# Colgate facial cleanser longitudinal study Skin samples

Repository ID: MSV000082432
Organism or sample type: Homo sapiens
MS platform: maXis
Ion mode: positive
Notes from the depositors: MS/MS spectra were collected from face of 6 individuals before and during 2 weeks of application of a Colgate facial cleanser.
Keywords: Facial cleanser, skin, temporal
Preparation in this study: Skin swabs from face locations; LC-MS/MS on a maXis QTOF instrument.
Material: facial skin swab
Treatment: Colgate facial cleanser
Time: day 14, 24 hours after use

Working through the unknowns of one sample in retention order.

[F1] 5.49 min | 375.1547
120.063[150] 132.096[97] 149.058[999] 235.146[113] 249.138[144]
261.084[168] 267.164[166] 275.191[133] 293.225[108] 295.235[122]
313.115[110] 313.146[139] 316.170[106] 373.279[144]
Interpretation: Tentative composition C19H23N2O6+. A better scan would help confirm this.

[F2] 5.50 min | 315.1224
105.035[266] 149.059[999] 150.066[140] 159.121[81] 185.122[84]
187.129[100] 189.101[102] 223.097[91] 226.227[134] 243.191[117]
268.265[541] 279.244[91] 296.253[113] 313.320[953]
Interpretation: Ion C18H19O5+, likely [M+H]+ of C18H18O5; structure open. Much of the strong signal is not assigned to this ion.

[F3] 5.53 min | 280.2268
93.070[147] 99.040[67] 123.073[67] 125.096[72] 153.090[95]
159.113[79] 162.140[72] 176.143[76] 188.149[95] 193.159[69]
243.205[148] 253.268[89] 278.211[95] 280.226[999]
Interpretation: The ion is C15H31NNaO2+. This ion alone may not settle the call.

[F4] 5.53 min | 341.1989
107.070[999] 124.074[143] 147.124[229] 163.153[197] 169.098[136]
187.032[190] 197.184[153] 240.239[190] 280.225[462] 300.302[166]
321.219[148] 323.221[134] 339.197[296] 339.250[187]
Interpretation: The ion is C15H33O6S+. A better scan would help confirm this. Much of the strong signal is not assigned to this ion.

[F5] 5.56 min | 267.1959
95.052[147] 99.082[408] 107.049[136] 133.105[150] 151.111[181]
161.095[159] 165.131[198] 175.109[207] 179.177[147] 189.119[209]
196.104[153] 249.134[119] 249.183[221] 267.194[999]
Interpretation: Tentative composition C16H27O3+. A better scan would help confirm this.

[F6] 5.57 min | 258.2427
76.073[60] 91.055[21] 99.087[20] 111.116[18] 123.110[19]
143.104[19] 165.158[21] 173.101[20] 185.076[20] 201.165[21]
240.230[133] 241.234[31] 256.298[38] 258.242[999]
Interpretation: Assigned ions: 240.230 C15H30NO+, 91.055 C7H7+. Ion C15H32NO2+, likely [M+H]+ of C15H31NO2; structure open.

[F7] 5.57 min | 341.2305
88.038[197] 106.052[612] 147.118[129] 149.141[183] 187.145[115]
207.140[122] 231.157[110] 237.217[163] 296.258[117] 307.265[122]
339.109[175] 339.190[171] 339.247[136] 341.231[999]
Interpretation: Tentative composition C19H33O5+. The call may need more than this one scan. Much of the strong signal is not assigned to this ion.

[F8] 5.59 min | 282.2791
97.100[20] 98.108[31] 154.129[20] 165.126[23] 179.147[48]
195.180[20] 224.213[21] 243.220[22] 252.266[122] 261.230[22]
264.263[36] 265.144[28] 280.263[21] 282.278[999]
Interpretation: Tentative composition C18H36NO+.
